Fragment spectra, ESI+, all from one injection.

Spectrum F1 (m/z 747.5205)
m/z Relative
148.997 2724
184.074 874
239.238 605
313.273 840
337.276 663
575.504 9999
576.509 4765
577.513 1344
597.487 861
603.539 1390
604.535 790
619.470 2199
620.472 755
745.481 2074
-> Ion C40H76O10P+, likely [M+H]+ of C40H75O10P; structure open. A better scan would help confirm this. Elutes at 8.0 min.
Peaks: 619.470: C34H68O7P+; 575.504: C37H67O4+; 313.273: C19H37O3+; 239.238: C16H31O+

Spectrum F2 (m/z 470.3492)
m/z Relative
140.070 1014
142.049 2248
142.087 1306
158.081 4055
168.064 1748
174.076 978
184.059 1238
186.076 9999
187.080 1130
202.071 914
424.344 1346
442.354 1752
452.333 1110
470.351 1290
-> Tentative composition C26H48NO6+. Elutes at 8.1 min.
Peaks: 470.351: C26H48NO6+ (precursor); 442.354: C25H48NO5+ (CO lost); 424.344: C25H46NO4+ (CH2O2 lost); 202.071: C8H12NO5+; 186.076: C8H12NO4+; 174.076: C7H12NO4+; 158.081: C7H12NO3+; 142.087: C7H12NO2+; 142.049: C6H8NO3+; 140.070: C7H10NO2+

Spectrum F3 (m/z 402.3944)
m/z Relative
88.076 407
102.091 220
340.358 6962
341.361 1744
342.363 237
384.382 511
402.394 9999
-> Tentatively 2-[2-(2-hydroxyethoxy)ethyl-octadecylamino]ethanol, CCCCCCCCCCCCCCCCCCN(CCO)CCOCCO or a related isomer (C24H51NO3, [M+H]+). Likely class: Organonitrogen compounds. Elutes at 7.8 min.
Peaks: 402.394: C24H52NO3+ (precursor); 384.382: C24H50NO2+ (H2O lost); 340.358: C22H46NO+ (C2H6O2 lost); 88.076: C4H10NO+
Ranked candidates for C24H51NO3 [M+H]+: 2-[2-(2-hydroxyethoxy)ethyl-octadecylamino]ethanol, CCCCCCCCCCCCCCCCCCN(CCO)CCOCCO, p=70%; other, p=30%

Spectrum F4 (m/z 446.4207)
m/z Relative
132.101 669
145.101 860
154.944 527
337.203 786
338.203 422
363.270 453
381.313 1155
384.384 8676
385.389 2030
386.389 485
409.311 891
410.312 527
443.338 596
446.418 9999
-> Tentative formulas, best first: C26H56NO4+ (score 0.46, explains 43%). Small ions: 145.101 C11H13+. Elutes at 7.9 min.

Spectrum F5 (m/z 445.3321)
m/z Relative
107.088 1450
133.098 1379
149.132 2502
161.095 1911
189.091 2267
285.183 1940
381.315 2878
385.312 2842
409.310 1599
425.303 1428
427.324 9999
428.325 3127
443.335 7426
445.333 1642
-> Mass differences fit 2 H2O to 409.310, C2H4O2 to 385.312, CH2O2 + H2O to 381.315. Small ions: 149.132 C11H17+. Elutes at 8.3 min.

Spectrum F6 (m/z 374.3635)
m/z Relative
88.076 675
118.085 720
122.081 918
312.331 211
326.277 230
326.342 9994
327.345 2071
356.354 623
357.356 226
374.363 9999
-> Tentatively N,N-bis(2-hydroxyethyl)octadecan-1-amine oxide, CCCCCCCCCCCCCCCCCC[N+]([O-])(CCO)CCO or a related isomer (C22H47NO3, [M+H]+). Likely class: Organonitrogen compounds. Elutes at 7.8 min.
Peaks: 374.363: C22H48NO3+ (precursor); 356.354: C22H46NO2+ (H2O lost); 326.342: C21H44NO+ (CH4O2 lost); 122.081: C4H12NO3+; 88.076: C4H10NO+
Ranked candidates for C22H47NO3 [M+H]+: N,N-bis(2-hydroxyethyl)octadecan-1-amine oxide, CCCCCCCCCCCCCCCCCC[N+]([O-])(CCO)CCO, p=65%; other, p=35%

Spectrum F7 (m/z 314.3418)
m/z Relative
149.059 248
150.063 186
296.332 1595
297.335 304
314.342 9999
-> Ion C20H44NO+, likely [M+H]+ of C20H43NO; structure open. Elutes at 7.8 min.
Peaks: 314.342: C20H44NO+ (precursor); 296.332: C20H42N+ (H2O lost)
Ranked candidates for C20H43NO [M+H]+: 18-(dimethylamino)octadecan-7-ol, CCCCCCC(O)CCCCCCCCCCCN(C)C, p=12%; 18-(dimethylamino)octadecan-2-ol, CC(O)CCCCCCCCCCCCCCCCN(C)C, p=8%; 18-(ethylamino)octadecan-2-ol, CCNCCCCCCCCCCCCCCCCC(C)O, p=4%; 18-(ethylamino)octadecan-7-ol, CCCCCCC(O)CCCCCCCCCCCNCC, p=3%; other, p=73%

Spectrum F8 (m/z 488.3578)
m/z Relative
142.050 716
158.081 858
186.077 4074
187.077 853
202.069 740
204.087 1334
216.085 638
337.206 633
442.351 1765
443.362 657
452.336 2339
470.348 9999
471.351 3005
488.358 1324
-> Ion C26H50NO7+, likely [M+H]+ of C26H49NO7; structure open. Elutes at 7.5 min.
Peaks: 488.358: C26H50NO7+ (precursor); 470.348: C26H48NO6+ (H2O lost); 452.336: C26H46NO5+ (2 H2O lost); 442.351: C25H48NO5+ (CH2O2 lost); 204.087: C8H14NO5+; 186.077: C8H12NO4+; 158.081: C7H12NO3+; 142.050: C6H8NO3+

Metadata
Species: Grifola frondosa
Mass spectrometer: maXis
Food category: food_source_fungi
Setting: solid material, frozen
Extract: ethanol-water (19:1)
Material: Mushrooms_raw
Method: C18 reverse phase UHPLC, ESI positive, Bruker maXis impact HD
Title: GFOP - Food - Beverage - Data set 1
Repository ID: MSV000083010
